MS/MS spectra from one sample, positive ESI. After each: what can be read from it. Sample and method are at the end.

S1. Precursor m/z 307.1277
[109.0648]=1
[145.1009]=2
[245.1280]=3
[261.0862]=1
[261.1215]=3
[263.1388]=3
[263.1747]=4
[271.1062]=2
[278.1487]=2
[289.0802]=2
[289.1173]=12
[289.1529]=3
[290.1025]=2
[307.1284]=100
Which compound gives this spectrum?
Fragments with one fitting formula: 109.0648 C7H9O+. Retention 1.0 min.

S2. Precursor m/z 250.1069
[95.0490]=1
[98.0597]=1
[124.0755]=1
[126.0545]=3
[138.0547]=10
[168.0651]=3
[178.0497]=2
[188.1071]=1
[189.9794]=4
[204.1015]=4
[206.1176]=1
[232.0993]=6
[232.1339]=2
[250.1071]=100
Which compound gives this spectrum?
Fragments with one fitting formula: 168.0651 C8H10NO3+, 138.0547 C7H8NO2+, 126.0545 C6H8NO2+, 124.0755 C7H10NO+, 98.0597 C5H8NO+, 95.0490 C6H7O+. Retention 0.9 min.

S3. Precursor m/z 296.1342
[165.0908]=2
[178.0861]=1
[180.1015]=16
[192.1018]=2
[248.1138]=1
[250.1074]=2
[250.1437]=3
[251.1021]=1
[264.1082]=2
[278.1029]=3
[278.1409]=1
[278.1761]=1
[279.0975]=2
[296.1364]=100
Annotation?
Unassigned. Retention 1.1 min.

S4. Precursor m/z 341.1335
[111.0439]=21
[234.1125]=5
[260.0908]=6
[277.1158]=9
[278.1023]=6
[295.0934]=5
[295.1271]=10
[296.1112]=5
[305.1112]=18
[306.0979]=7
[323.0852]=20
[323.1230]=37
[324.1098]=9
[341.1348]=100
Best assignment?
Fragments with one fitting formula: 111.0439 C6H7O2+. Retention 1.1 min.

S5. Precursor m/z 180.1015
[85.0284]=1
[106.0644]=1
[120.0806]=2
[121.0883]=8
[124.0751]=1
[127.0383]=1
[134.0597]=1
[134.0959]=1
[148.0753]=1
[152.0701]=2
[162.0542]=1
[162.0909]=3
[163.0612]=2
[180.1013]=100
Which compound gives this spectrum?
Fragments with one fitting formula: 152.0701 C8H10NO2+, 134.0959 C9H12N+, 124.0751 C7H10NO+, 120.0806 C8H10N+, 85.0284 C4H5O2+. Possible markers: 120.0806 (phenylalanine immonium). Retention 0.9 min.

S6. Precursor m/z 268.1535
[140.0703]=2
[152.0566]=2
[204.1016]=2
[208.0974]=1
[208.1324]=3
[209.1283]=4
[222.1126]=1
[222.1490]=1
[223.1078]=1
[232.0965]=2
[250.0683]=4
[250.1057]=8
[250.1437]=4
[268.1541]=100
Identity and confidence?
Fragments with one fitting formula: 140.0703 C7H10NO2+. Retention 1.0 min.

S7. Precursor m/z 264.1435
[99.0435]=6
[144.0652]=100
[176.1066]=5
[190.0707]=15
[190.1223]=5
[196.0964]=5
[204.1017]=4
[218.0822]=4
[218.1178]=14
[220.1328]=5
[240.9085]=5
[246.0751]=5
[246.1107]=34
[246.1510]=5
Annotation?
Reads as inorganic or metal-containing ion. This scan alone may not settle the call. Retention 0.8 min.

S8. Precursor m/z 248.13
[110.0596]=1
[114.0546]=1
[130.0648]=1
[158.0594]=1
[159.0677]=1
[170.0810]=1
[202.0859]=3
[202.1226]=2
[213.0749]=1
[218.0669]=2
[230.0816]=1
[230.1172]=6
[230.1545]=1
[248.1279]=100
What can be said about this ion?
Fragments with one fitting formula: 114.0546 C5H8NO2+. Retention 1.0 min.

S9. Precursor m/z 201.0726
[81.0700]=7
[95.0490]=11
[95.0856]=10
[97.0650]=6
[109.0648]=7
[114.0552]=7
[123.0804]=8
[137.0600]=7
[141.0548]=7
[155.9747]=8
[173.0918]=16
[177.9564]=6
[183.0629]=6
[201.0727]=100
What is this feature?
No annotation. Retention 0.9 min.

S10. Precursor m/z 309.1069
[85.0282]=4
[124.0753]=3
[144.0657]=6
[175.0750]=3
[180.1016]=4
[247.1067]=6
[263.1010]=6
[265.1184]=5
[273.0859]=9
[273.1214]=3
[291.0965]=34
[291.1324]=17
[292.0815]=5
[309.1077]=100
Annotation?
Fragments with one fitting formula: 144.0657 C6H10NO3+, 124.0753 C7H10NO+, 85.0282 C4H5O2+. Retention 0.9 min.

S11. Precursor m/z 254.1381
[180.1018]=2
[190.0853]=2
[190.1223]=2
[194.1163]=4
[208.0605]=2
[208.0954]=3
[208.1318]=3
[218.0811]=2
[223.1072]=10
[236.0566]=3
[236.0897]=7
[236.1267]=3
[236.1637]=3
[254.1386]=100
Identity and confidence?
No confident match or formula. Retention 0.9 min.

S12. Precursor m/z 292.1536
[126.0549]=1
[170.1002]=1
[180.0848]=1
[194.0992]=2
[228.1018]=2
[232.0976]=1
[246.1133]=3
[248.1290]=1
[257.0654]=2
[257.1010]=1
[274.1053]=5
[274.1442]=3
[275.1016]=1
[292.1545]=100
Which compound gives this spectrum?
Fragments with one fitting formula: 126.0549 C6H8NO2+. Retention 1.1 min.

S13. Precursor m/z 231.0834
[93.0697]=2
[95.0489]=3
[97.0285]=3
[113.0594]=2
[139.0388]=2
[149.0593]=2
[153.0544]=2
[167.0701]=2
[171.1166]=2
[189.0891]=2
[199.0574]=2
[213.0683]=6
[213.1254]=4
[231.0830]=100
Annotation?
Fragments with one fitting formula: 171.1166 C13H15+, 95.0489 C6H7O+, 93.0697 C7H9+. Retention 1.0 min.

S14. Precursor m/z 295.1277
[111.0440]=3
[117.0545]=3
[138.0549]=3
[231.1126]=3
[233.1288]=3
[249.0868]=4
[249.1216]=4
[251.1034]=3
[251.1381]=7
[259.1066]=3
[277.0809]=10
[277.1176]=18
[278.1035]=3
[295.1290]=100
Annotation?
Fragments with one fitting formula: 138.0549 C7H8NO2+, 117.0545 C5H9O3+, 111.0440 C6H7O2+. Retention 0.9 min.

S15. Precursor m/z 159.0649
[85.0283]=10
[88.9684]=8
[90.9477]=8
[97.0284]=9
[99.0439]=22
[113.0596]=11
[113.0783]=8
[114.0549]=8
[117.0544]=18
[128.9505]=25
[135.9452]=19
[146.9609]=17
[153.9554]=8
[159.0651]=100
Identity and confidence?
Fragments with one fitting formula: 117.0544 C5H9O3+, 114.0549 C5H8NO2+, 113.0596 C6H9O2+, 99.0439 C5H7O2+, 97.0284 C5H5O2+, 85.0283 C4H5O2+. Retention 1.2 min.

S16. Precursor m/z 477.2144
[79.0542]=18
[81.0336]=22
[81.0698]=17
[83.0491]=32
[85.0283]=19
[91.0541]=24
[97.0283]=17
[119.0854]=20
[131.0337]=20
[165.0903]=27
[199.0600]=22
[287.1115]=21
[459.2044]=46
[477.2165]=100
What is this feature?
Fragments with one fitting formula: 131.0337 C5H7O4+, 119.0854 C9H11+, 97.0283 C5H5O2+, 91.0541 C7H7+, 85.0283 C4H5O2+, 83.0491 C5H7O+, 81.0698 C6H9+, 81.0336 C5H5O+, 79.0542 C6H7+. Possible markers: 91.0541 (benzyl or tropylium). Retention 1.0 min.

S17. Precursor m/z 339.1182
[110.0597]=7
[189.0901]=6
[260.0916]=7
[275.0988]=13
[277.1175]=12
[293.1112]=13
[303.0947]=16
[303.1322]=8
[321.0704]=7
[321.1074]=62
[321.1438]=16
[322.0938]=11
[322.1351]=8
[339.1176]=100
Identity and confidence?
Fragments with one fitting formula: 110.0597 C6H8NO+. Retention 1.1 min.

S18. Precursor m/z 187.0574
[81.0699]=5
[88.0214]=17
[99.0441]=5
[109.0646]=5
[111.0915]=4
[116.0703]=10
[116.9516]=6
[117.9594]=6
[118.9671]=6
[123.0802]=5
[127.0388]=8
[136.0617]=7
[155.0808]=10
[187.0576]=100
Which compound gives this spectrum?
Fragments with one fitting formula: 136.0617 C5H6N5+. Possible markers: 136.0617 (protonated adenine). Retention 0.9 min.

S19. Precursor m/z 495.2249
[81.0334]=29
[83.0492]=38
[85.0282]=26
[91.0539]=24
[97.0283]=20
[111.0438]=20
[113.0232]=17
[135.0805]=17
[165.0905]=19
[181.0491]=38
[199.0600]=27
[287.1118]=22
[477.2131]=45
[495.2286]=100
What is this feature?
Fragments with one fitting formula: 135.0805 C9H11O+, 113.0232 C5H5O3+, 111.0438 C6H7O2+, 97.0283 C5H5O2+, 91.0539 C7H7+, 85.0282 C4H5O2+, 83.0492 C5H7O+, 81.0334 C5H5O+. Possible markers: 91.0539 (benzyl or tropylium). Retention 0.9 min.

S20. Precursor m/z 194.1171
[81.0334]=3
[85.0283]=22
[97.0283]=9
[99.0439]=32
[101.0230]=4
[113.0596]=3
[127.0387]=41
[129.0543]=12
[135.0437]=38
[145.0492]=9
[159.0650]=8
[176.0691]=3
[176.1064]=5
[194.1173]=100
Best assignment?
Fragments with one fitting formula: 113.0596 C6H9O2+, 99.0439 C5H7O2+, 97.0283 C5H5O2+, 85.0283 C4H5O2+, 81.0334 C5H5O+. Retention 0.9 min.

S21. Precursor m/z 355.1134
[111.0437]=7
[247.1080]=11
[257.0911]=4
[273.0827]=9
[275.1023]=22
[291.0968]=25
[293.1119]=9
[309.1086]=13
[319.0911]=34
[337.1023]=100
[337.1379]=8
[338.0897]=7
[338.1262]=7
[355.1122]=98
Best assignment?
Fragments with one fitting formula: 111.0437 C6H7O2+. Retention 0.9 min.

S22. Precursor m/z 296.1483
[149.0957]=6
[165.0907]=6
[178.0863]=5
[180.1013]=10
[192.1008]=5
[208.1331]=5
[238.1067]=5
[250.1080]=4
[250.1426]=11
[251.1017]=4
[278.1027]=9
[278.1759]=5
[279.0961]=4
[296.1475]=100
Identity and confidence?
Fragments with one fitting formula: 165.0907 C10H13O2+, 149.0957 C10H13O+. Retention 0.8 min.

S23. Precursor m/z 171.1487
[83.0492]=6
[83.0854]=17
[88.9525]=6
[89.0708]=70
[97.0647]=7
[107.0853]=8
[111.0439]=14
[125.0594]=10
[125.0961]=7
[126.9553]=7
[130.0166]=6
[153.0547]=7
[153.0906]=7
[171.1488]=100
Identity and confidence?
Fragments with one fitting formula: 125.0961 C8H13O+, 97.0647 C6H9O+, 89.0708 C3H9N2O+, 83.0854 C6H11+, 83.0492 C5H7O+. Retention 0.8 min.

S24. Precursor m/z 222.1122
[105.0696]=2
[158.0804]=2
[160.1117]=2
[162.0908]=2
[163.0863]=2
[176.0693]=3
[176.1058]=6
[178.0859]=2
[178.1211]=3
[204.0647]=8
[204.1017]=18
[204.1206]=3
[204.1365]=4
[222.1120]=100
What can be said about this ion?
Fragments with one fitting formula: 160.1117 C11H14N+, 105.0696 C8H9+. Retention 1.1 min.

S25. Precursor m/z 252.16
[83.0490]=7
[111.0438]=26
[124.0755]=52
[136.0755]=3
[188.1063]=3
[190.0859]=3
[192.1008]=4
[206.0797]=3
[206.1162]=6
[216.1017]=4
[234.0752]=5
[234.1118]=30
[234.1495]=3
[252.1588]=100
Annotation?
Fragments with one fitting formula: 136.0755 C8H10NO+, 124.0755 C7H10NO+, 111.0438 C6H7O2+, 83.0490 C5H7O+. Retention 1.1 min.

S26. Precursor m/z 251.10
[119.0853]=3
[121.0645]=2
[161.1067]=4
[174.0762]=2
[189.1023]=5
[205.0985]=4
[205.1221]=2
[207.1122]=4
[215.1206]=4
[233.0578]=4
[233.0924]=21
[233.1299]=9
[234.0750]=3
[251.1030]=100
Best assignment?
Fragments with one fitting formula: 174.0762 C7H12NO4+, 161.1067 C10H13N2+, 121.0645 C8H9O+. Retention 1.1 min.

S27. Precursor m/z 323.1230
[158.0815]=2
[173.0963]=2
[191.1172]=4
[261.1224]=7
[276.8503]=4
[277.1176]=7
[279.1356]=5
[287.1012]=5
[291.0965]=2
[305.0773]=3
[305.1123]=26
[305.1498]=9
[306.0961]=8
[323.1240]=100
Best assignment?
Unknown. Retention 0.9 min.

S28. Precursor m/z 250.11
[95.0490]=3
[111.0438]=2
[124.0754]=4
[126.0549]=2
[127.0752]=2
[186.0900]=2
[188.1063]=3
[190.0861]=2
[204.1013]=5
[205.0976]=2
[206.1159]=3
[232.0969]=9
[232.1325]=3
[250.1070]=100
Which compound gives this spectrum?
Likely calcium adduct ion: CaC10H18N4O+. Retention 1.0 min.

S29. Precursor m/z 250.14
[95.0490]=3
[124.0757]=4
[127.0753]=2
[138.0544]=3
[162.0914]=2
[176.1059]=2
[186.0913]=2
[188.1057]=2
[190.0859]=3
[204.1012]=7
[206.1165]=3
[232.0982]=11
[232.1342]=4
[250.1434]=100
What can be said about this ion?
Fragments with one fitting formula: 127.0753 C7H11O2+, 124.0757 C7H10NO+, 95.0490 C6H7O+. Retention 1.0 min.
